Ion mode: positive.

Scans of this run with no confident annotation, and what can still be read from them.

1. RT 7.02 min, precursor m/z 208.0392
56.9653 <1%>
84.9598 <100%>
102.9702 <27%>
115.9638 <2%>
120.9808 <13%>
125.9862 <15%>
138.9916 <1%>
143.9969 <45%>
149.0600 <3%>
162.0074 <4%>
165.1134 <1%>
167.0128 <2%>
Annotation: Likely calcium adduct ion: CaC7H10N3O2+.

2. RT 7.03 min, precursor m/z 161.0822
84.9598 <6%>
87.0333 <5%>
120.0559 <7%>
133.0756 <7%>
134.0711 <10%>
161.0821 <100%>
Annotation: Mass differences fit HCN to 134.0711. Composition C8H9N4+; not identified further.

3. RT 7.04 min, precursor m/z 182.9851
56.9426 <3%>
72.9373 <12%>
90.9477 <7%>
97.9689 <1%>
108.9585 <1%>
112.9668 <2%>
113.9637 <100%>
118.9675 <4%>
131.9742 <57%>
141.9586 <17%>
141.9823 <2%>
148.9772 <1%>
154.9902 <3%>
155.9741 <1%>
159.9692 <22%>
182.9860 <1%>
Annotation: Likely inorganic or metal-containing ion.

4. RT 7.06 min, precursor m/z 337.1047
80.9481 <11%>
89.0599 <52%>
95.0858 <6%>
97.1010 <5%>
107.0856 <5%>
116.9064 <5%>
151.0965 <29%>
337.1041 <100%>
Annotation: [M+Na]+ of C18H18O5, probably Diethylene glycol dibenzoate, O=C(OCCOCCOC(=O)c1ccccc1)c1ccccc1. Another ion of the same compound would help confirm this.

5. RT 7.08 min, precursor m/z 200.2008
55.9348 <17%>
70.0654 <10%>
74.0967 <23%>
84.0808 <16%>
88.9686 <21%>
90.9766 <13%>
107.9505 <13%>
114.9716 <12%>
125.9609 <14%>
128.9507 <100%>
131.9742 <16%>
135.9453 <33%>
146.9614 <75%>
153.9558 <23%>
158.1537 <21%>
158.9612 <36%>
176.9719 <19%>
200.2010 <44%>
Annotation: Mass differences fit C3H6 to 158.1537. Tentative composition C12H26NO+. This scan alone may not settle the call. Much of the strong signal is not assigned to this ion.

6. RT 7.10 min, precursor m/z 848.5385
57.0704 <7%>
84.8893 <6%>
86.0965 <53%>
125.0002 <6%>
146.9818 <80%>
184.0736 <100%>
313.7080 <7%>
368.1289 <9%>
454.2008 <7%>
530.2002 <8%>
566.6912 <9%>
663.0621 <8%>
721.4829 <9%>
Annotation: By mass alone: 86.0965 C5H12N+, 57.0704 C4H9+. No confident formula. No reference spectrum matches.

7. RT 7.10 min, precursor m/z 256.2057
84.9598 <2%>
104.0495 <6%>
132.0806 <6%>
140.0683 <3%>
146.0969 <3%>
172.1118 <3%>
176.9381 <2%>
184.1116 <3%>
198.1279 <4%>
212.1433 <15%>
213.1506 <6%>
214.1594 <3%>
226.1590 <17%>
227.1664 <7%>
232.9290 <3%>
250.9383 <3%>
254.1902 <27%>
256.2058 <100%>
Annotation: Tentative composition C18H26N+.

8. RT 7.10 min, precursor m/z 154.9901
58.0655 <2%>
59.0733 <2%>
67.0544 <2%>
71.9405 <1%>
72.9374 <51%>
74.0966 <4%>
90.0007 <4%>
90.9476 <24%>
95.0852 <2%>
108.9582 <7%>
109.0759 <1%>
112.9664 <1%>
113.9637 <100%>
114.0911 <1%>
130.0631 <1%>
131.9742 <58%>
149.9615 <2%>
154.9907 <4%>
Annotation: Likely inorganic or metal-containing ion.

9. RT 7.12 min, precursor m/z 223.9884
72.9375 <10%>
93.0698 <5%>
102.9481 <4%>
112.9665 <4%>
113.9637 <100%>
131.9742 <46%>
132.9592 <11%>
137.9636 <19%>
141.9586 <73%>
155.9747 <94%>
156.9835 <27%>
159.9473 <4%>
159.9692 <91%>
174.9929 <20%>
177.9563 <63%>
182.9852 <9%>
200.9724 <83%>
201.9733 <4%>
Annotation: Likely inorganic or metal-containing ion.

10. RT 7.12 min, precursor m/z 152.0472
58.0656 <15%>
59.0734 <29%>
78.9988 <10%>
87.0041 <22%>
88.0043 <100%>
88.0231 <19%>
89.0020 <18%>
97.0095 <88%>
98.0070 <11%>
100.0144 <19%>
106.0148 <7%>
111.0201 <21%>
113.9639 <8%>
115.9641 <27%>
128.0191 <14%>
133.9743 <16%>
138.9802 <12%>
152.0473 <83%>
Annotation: By mass alone: 58.0656 C3H8N+. No confident formula. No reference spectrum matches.

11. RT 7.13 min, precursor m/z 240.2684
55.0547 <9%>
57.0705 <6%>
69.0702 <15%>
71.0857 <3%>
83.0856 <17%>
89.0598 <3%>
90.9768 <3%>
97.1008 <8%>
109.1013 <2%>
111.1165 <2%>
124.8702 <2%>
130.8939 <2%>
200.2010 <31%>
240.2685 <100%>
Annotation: Composition C16H34N+; not identified further.

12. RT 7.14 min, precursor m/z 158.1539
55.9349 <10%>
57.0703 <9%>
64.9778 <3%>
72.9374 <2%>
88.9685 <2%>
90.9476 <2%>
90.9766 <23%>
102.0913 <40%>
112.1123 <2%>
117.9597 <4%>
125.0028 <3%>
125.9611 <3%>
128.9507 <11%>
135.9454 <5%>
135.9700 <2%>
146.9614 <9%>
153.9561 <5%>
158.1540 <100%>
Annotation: Mass differences fit C4H8 to 102.0913. Ion C9H20NO+, likely [M+H]+ of C9H19NO; structure open.

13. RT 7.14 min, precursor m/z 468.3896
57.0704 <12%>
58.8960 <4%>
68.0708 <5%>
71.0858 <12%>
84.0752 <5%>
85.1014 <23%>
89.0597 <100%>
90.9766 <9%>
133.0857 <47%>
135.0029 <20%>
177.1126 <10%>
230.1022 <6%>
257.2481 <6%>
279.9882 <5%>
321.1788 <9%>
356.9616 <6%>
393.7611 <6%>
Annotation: Tentatively Hexaethylene glycol monododecyl ether, CCCCCCCCCCCCOCCOCCOCCOCCOCCOCCO or a related isomer (C24H50O7, [M+NH4]+). Class: Organooxygen compounds.
Structure candidates for C24H50O7 [M+NH4]+, most likely first: Hexaethylene glycol monododecyl ether, CCCCCCCCCCCCOCCOCCOCCOCCOCCOCCO, p=45%; something else, p=55%

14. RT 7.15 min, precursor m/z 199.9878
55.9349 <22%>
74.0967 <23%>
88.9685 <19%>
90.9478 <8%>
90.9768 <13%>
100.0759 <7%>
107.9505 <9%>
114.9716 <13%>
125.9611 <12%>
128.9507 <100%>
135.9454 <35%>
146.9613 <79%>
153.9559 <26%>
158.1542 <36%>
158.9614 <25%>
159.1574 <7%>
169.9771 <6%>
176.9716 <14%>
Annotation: Likely inorganic or metal-containing ion.

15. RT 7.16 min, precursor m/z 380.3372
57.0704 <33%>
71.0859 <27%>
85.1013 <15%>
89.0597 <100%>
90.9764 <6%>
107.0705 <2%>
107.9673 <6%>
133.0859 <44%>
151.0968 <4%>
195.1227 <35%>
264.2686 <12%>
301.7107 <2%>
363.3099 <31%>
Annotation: Mass differences fit NH3 to 363.3099. Tentatively 3,6,9,12-Tetraoxatetracosan-1-ol, CCCCCCCCCCCCOCCOCCOCCOCCO or a related isomer (C20H42O5, [M+NH4]+). Class: Organooxygen compounds.
Structure candidates for C20H42O5 [M+NH4]+, most likely first: 3,6,9,12-Tetraoxatetracosan-1-ol, CCCCCCCCCCCCOCCOCCOCCOCCO, p=65%; 2-[2-[2-[2-(5-methylundecoxy)ethoxy]ethoxy]ethoxy]ethanol, CCCCCCC(C)CCCCOCCOCCOCCOCCO, p=5%; something else, p=30%

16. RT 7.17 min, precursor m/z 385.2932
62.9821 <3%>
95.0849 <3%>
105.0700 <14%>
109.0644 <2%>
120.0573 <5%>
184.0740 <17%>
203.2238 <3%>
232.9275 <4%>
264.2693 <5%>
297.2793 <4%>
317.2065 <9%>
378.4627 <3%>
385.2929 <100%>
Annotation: By mass alone: 105.0700 C8H9+, 95.0849 C7H11+. No confident formula. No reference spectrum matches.

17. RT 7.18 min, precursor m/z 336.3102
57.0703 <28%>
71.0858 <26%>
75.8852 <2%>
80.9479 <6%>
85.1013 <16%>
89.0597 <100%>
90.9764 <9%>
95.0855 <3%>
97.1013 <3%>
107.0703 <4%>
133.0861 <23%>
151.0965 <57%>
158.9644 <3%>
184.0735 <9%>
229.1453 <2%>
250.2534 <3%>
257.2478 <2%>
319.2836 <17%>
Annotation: Mass differences fit NH3 to 319.2836. Tentatively Triethylene Glycol Monododecyl Ether, CCCCCCCCCCCCOCCOCCOCCO or a related isomer (C18H38O4, [M+NH4]+).
Structure candidates for C18H38O4 [M+NH4]+, most likely first: Triethylene Glycol Monododecyl Ether, CCCCCCCCCCCCOCCOCCOCCO, p=69%; 2-[2-[2-(10-methylundecoxy)ethoxy]ethoxy]ethanol, CC(C)CCCCCCCCCOCCOCCOCCO, p=3%; something else, p=28%

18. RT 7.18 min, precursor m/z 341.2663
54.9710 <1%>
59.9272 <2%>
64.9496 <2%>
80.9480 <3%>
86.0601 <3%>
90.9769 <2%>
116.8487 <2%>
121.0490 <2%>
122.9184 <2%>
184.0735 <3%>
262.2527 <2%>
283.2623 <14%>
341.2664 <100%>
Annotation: Composition C18H38NaO4+; not identified further. Another ion of the same compound would help confirm this.

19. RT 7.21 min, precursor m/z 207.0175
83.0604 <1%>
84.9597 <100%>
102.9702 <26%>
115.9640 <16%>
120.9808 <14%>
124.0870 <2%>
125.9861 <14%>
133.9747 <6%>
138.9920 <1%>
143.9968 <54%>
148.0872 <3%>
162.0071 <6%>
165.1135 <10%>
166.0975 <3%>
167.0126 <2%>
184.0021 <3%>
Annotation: Likely inorganic or metal-containing ion.

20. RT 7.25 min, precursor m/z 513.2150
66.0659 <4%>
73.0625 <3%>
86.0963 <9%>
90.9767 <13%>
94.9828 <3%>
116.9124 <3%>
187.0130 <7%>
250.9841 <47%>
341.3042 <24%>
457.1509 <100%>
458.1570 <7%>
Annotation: Tentative composition C23H40NaO7P2+. Another ion of the same compound would help confirm this.

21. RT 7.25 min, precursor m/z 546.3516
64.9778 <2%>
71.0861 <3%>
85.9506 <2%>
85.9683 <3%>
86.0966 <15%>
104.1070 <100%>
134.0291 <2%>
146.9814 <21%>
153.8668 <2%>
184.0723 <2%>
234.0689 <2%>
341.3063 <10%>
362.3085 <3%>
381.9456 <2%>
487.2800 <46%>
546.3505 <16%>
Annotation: Ion C26H54NNaO7P+, likely [M+Na]+ of C26H54NO7P; structure open.

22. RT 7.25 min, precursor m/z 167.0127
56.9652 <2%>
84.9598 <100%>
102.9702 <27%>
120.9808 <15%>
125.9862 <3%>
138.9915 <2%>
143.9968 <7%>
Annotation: Likely inorganic or metal-containing ion.

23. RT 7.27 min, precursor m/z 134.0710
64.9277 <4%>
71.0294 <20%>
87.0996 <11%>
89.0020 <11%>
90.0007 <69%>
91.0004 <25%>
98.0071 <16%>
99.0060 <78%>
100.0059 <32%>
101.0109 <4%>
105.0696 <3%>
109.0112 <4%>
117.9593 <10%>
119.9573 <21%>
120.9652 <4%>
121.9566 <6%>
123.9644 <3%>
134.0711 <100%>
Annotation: Composition C7H8N3+; not identified further. This scan alone may not settle the call. Much of the strong signal is not assigned to this ion.

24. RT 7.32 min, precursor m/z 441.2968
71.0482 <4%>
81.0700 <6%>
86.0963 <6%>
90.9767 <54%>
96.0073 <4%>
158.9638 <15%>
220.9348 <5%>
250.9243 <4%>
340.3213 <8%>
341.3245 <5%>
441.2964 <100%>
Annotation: By mass alone: 86.0963 C5H12N+, 81.0700 C6H9+. No confident formula. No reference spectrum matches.

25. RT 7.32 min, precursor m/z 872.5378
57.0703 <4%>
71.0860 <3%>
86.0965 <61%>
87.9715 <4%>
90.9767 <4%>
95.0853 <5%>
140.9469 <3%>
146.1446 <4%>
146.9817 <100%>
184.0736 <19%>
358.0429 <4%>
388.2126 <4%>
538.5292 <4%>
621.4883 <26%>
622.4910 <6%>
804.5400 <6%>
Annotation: By mass alone: 95.0853 C7H11+, 86.0965 C5H12N+. No confident formula. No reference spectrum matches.
